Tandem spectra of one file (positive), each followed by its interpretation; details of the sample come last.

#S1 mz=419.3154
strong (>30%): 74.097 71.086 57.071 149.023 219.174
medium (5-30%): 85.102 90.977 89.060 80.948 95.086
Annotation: C26H43O4+; most likely C26H42O4 as [M+H]+. No structure assigned. Elutes at 9.3 min.
Chance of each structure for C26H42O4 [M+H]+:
- Diisononyl phthalate, CC(C)CCCCCCOC(=O)c1ccccc1C(=O)OCCCCCCC(C)C, p=0.30
- Bis(3,5,5-trimethylhexyl) phthalate, CC(CCOC(=O)c1ccccc1C(=O)OCCC(C)CC(C)(C)C)CC(C)(C)C, p=0.06
- CC(C)CCCCCCCOC(=O)c1ccccc1C(=O)OCCCCCC(C)C, p=0.03
- none of these, p=0.61
Peak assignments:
- 57.071: C4H9+
- 71.086: C5H11+
- 85.102: C6H13+
- 95.086: C7H11+
- 149.023: C8H5O3+

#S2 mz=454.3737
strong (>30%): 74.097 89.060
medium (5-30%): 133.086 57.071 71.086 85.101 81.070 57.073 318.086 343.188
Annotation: Ion formula probably C23H52NO7+. Elutes at 9.3 min.
Peak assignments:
- 57.071: C4H9+
- 71.086: C5H11+
- 81.070: C6H9+
- 85.101: C6H13+
- 89.060: C4H9O2+
- 133.086: C6H13O3+

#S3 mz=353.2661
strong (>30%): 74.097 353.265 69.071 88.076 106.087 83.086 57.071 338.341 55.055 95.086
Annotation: By mass alone: 106.087 C4H12NO2+, 95.086 C7H11+, 88.076 C4H10NO+, 83.086 C6H11+, 74.097 C4H12N+, 69.071 C5H9+, 55.055 C4H7+. No confident formula. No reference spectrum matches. Elutes at 9.4 min.

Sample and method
Source given for the study: environmental samples
Instrument: Q Exactive HF
Preparation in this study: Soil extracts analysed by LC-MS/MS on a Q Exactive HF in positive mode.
Setting: forest
Method: positive mode LC-MS/MS, Q Exactive HF
Material: forest soil
Data set: Tuebingen Forest Soil Meta-Metabolome
Keywords: Soil, Meta-Metabolome
MassIVE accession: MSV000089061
